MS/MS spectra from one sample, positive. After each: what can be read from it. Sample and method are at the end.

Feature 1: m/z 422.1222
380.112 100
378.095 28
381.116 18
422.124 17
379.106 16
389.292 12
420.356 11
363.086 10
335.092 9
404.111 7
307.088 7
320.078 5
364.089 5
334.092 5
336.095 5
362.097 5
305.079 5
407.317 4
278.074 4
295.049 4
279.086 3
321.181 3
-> Fragments: 380.112 C16H19ClN5O4+, 378.095 C16H17ClN5O4+. Likely formula C18H20ClN5O5 ([M+H]+, ion C18H21ClN5O5+). Estimated probability 0.75. RT = 1438 s.
Ranked candidates for C18H20ClN5O5 [M+H]+: CC(=O)Nc1cc(N(CCO)CCO)ccc1N=Nc1ccc([N+](=O)[O-])cc1Cl: 0.38 | something else: 0.62

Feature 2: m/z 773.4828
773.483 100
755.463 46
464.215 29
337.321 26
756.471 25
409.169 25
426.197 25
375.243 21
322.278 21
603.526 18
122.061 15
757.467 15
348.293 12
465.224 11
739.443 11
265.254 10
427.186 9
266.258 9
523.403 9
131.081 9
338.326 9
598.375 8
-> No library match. No formula scored well. Neutral losses: H2O to 755.463. RT = 1579 s

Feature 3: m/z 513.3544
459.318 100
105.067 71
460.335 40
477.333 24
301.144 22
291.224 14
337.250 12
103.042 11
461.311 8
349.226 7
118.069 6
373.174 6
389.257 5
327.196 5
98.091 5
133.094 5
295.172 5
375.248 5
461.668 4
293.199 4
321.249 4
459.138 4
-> Tentative composition C32H49O5+. Another ion of the same compound would help confirm this. Estimated probability 0.66. RT = 1536 s

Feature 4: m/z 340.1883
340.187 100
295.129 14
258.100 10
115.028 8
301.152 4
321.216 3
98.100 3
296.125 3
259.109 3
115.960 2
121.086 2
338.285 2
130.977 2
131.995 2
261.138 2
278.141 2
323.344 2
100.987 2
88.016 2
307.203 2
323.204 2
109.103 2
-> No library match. No formula scored well. Neutral losses: C2H7N to 295.129. RT = 1583 s

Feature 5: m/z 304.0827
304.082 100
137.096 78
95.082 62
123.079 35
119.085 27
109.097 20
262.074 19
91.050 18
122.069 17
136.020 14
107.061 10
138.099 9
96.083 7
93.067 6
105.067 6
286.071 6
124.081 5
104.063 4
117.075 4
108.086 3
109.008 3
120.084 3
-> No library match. Ranked ion formulas (unconfirmed): C10H19NNaO6S+ (84% of fragment height). RT = 1581 s

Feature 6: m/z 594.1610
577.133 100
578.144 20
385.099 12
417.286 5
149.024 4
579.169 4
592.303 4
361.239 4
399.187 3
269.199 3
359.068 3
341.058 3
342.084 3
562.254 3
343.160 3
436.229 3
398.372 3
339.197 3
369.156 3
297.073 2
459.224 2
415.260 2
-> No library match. No formula scored well. Neutral losses: NH3 to 577.133. RT = 1387 s

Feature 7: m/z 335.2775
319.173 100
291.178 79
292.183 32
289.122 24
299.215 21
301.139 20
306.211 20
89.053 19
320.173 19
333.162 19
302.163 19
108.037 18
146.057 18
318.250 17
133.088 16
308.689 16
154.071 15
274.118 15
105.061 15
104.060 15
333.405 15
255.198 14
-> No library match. No formula scored well. Neutral losses: NH3 to 318.250. RT = 1422 s

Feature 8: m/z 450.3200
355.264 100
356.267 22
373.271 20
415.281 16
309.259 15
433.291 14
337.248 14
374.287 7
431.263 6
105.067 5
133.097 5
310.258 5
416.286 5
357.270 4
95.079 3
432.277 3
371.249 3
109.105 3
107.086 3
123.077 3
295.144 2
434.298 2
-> Fragment formulas: 415.281 C26H39O4+, 373.271 C24H37O3+, 355.264 C24H35O2+. [M+NH4]+ of C26H40O5; best candidate, uncertain: CC(=O)OC1CCC2(C)C(CCC3C2CC(=O)C2(C)C(C(C)CCC(=O)O)CCC32)C1. Class: Steroids and steroid derivatives. Estimated probability 0.50. RT = 1371 s.
Ranked candidates for C26H40O5 [M+NH4]+: CC(=O)OC1CCC2(C)C(CCC3C2CC(=O)C2(C)C(C(C)CCC(=O)O)CCC32)C1: 0.50 | CC(=O)OC1CCC2(C)C(CC(=O)C3C2CCC2(C)C(C(C)CCC(=O)O)CCC32)C1: 0.03 | something else: 0.47

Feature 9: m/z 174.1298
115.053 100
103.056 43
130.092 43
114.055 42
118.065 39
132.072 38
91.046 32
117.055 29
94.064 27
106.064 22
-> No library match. No formula scored well. Neutral losses: C4H8 to 118.065. RT = 1583 s

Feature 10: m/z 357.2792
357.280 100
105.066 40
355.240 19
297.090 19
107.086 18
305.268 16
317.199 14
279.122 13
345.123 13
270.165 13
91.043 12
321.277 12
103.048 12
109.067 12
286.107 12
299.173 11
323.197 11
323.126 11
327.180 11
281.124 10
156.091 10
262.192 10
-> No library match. No formula scored well. Low-mass fragments fit 107.086 C8H11+, 103.048 C3H7N2O2+. RT = 1460 s

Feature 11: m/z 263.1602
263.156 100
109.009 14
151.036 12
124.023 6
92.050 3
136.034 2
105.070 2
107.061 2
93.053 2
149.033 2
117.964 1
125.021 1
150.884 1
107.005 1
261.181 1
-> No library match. Ranked ion formulas (unconfirmed): C12H27N2S2+ (82% of fragment height). Low-mass fragments fit 93.053 C3H9O3+. RT = 1565 s

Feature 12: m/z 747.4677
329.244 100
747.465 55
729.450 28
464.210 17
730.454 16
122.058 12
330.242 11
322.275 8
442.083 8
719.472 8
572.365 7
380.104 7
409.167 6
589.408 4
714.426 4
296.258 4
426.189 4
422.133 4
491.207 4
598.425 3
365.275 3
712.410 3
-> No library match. No formula scored well. Neutral losses: H2O to 729.450. RT = 1434 s

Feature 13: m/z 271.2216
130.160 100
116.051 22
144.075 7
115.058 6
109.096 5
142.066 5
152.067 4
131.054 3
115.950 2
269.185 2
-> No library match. Ranked ion formulas (unconfirmed): C15H31N2S+ (60% of fragment height). Low-mass fragments fit 130.160 C8H20N+. RT = 1538 s

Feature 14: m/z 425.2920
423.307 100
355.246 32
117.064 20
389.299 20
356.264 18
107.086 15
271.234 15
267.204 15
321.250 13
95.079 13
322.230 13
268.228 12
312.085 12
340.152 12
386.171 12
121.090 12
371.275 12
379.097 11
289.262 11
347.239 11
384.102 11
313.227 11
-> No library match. No formula scored well. Low-mass fragments fit 117.064 C4H9N2O2+, 107.086 C8H11+. RT = 1447 s

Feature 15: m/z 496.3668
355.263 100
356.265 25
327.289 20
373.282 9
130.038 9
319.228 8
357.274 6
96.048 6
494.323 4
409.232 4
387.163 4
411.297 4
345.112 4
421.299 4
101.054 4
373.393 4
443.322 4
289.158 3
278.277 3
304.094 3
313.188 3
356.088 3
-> Tentative composition C28H50NO6+. A better scan would help confirm this. Much of the strong signal is not assigned to this ion. RT = 1369 s

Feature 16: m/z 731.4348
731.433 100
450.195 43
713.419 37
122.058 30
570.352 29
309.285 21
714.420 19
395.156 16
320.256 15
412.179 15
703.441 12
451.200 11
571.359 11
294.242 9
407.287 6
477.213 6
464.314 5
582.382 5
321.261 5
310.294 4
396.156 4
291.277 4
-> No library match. No formula scored well. Neutral losses: H2O to 713.419, CO to 703.441. RT = 1385 s

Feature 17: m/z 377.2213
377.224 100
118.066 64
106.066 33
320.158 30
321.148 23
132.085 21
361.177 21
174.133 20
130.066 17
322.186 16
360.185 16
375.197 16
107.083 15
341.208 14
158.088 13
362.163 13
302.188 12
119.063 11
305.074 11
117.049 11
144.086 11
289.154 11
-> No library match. No formula scored well. Neutral losses: C2H5NO2 to 302.188. RT = 1461 s

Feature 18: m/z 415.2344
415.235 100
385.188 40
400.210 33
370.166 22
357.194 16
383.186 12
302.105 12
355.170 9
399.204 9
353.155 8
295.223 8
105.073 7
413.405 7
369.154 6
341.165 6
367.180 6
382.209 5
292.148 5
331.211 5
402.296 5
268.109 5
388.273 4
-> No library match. Ranked ion formulas (unconfirmed): C22H31N4O4+ (70% of fragment height). RT = 1474 s

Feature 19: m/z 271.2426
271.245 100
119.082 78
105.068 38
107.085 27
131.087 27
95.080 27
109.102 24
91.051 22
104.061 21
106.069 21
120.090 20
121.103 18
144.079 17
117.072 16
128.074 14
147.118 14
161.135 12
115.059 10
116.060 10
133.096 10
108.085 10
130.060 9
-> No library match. No formula scored well. Low-mass fragments fit 109.102 C8H13+. RT = 1437 s

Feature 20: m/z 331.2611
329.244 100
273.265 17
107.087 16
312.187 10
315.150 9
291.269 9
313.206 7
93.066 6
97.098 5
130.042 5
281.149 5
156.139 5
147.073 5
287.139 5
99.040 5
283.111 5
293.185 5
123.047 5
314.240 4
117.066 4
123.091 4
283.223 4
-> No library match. Ranked ion formulas (unconfirmed): C22H35O2+ (26% of fragment height). Low-mass fragments fit 156.139 C9H18NO+. RT = 1432 s

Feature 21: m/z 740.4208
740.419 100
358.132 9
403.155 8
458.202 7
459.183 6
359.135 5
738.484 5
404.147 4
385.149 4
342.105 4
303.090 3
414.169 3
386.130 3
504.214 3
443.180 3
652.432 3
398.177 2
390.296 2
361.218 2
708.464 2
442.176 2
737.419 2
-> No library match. Ranked ion formulas (unconfirmed): C38H62NO13+ (91% of fragment height). RT = 1390 s

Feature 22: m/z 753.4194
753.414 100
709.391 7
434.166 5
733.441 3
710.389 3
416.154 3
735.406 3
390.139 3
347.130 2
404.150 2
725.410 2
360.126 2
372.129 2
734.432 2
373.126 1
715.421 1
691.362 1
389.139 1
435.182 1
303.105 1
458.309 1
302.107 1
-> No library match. No formula scored well. Neutral losses: H2O to 735.406. RT = 1386 s

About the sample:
Sample origin: Bacteria (unidentified marine isolate)
Acquired on: micrOTOF-Q II
Study design: Marine bacteria isolates were grown in A1 liquid medium and extracted with ethyl acetate for molecular networking. Isolates are annotated with insecticidal and cytotoxic activity and origin.
Medium: A1 liquid medium
Extract: ethyl acetate
Insecticidal activity class: C
Material: bacterial culture extract
Method: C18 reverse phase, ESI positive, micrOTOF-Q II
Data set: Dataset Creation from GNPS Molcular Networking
